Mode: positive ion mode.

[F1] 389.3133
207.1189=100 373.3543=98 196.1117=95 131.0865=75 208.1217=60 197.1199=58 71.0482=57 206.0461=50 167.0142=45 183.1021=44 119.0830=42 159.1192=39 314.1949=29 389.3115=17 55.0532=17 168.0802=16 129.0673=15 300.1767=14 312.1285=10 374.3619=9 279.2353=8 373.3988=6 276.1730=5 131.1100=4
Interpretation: Best ion formula, uncertain: C22H42N2NaO2+. Another ion of the same compound would help confirm this. Elutes at 11.2 min.

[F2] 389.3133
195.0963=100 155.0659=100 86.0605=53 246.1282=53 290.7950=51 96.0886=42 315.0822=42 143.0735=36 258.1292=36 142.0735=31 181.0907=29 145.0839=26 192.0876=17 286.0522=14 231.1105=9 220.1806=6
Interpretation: Best ion formula, uncertain: C22H42N2NaO2+. Another ion of the same compound would help confirm this. Much of the strong signal is not assigned to this ion. Elutes at 11.2 min.

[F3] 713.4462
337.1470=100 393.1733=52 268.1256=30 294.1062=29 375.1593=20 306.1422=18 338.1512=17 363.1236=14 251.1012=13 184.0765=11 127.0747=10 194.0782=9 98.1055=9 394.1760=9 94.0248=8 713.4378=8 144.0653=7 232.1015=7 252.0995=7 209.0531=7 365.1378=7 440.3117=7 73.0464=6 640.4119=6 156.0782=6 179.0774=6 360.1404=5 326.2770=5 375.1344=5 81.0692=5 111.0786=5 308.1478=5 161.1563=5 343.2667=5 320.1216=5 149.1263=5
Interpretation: By mass alone: 144.0653 C6H10NO3+, 81.0692 C6H9+. Elutes at 11.2 min.

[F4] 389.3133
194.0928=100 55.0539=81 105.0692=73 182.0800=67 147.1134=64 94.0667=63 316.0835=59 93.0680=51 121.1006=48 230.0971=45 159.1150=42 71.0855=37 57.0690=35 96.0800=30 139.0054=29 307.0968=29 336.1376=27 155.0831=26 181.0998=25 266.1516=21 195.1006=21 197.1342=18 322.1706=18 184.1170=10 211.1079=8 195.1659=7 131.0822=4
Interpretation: Best ion formula, uncertain: C22H42N2NaO2+. Another ion of the same compound would help confirm this. (p = 0.72). Elutes at 11.2 min.

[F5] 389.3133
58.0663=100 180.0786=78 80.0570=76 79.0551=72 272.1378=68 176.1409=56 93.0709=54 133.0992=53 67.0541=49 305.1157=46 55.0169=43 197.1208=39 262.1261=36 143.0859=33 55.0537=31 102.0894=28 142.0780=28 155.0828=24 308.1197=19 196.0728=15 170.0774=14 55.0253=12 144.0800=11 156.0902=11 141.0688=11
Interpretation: Best ion formula, uncertain: C22H42N2NaO2+. Another ion of the same compound would help confirm this. Elutes at 11.2 min.

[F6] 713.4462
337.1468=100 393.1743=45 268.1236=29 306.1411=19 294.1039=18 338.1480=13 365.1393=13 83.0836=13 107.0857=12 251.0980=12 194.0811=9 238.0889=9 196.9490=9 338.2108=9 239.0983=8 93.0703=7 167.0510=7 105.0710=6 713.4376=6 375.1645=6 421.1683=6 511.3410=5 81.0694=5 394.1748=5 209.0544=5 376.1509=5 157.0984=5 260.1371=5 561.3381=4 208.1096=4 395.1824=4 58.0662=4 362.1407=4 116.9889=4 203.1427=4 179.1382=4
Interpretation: By mass alone: 107.0857 C8H11+, 93.0703 C7H9+, 81.0694 C6H9+. Elutes at 11.2 min.

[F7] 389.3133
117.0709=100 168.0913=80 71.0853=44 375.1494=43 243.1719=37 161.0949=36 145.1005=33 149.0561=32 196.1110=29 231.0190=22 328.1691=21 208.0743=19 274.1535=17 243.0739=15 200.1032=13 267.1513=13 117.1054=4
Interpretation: By mass alone: 145.1005 C11H13+, 71.0853 C5H11+. Elutes at 11.2 min.

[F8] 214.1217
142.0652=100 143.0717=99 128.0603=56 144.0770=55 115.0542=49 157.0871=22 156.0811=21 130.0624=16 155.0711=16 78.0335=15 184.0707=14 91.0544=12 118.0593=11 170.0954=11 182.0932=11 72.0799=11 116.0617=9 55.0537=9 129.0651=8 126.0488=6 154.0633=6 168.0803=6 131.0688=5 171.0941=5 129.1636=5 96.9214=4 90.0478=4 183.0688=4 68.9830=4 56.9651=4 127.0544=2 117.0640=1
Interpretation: Peaks explained: 156.0811 C11H10N+, 142.0652 C10H8N+, 115.0542 C9H7+, 78.0335 C5H4N+. Best ion formula, uncertain: C14H16NO+. Elutes at 11.2 min.

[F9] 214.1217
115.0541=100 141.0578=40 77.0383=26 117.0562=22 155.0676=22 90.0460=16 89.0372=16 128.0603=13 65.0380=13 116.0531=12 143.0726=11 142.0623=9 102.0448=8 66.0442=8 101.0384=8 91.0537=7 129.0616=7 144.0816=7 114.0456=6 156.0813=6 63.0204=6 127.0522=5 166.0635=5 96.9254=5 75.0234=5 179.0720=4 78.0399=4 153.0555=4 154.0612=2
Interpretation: Assigned ions: 115.0541 C9H7+, 77.0383 C6H5+, 65.0380 C5H5+. Ion C14H16NO+, likely [M+H]+ of C14H15NO; structure open. (p = 0.84). Elutes at 11.2 min.

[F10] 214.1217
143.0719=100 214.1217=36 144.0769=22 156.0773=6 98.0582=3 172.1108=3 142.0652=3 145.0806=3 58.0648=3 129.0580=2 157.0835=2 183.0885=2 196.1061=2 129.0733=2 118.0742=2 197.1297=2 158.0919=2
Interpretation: Best ion formula, uncertain: C14H16NO+. A better scan would help confirm this. (p = 0.90). Elutes at 11.3 min.

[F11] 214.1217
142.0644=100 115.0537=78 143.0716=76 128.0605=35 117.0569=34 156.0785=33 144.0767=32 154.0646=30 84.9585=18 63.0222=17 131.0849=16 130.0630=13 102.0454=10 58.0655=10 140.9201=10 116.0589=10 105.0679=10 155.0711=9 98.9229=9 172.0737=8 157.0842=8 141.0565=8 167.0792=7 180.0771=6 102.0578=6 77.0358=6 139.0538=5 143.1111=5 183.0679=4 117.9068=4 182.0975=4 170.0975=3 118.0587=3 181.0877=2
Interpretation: Fragments: 154.0646 C11H8N+, 142.0644 C10H8N+, 115.0537 C9H7+, 63.0222 C5H3+. Best ion formula, uncertain: C14H16NO+. (p = 0.60). Elutes at 11.3 min.

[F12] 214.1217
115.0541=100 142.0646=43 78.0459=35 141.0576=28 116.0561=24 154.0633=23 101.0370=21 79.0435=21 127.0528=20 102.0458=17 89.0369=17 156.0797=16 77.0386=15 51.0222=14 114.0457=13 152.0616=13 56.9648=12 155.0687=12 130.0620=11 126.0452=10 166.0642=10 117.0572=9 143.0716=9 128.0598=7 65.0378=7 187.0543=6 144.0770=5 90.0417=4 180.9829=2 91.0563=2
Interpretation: Fragment formulas: 142.0646 C10H8N+, 115.0541 C9H7+. Ion C14H16NO+, likely [M+H]+ of C14H15NO; structure open. (p = 0.84). Elutes at 11.3 min.

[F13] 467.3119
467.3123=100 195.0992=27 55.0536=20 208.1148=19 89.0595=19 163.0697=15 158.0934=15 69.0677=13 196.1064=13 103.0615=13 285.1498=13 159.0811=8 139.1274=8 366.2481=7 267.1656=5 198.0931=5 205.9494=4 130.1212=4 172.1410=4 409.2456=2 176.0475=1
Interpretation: By mass alone: 89.0595 C4H9O2+, 55.0536 C4H7+. Elutes at 11.3 min.

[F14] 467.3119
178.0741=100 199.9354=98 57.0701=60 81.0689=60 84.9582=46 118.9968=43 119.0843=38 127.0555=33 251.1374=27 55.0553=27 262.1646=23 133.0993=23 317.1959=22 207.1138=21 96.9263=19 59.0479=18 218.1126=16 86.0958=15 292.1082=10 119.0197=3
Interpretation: By mass alone: 86.0958 C5H12N+, 81.0689 C6H9+, 57.0701 C4H9+. Elutes at 11.3 min.

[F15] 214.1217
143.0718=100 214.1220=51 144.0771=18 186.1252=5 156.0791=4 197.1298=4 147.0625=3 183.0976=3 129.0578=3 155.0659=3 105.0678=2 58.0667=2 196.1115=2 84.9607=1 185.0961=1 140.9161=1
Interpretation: Ion C14H16NO+, likely [M+H]+ of C14H15NO; structure open. A better scan would help confirm this. (p = 0.80). Elutes at 11.3 min.

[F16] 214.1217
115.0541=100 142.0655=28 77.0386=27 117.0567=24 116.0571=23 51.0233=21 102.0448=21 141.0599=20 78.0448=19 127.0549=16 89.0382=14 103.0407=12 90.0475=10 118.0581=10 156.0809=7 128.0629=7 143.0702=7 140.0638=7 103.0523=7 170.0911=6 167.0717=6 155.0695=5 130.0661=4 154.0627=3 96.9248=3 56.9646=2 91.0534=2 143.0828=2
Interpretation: Peaks explained: 142.0655 C10H8N+, 127.0549 C10H7+, 115.0541 C9H7+, 89.0382 C7H5+, 77.0386 C6H5+, 51.0233 C4H3+. Ion C14H16NO+, likely [M+H]+ of C14H15NO; structure open. (p = 0.84). Elutes at 11.3 min.

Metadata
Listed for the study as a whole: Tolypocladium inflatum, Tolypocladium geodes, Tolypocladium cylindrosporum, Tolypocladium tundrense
Acquired on: 6545 Q-TOF LC/MS
Preparation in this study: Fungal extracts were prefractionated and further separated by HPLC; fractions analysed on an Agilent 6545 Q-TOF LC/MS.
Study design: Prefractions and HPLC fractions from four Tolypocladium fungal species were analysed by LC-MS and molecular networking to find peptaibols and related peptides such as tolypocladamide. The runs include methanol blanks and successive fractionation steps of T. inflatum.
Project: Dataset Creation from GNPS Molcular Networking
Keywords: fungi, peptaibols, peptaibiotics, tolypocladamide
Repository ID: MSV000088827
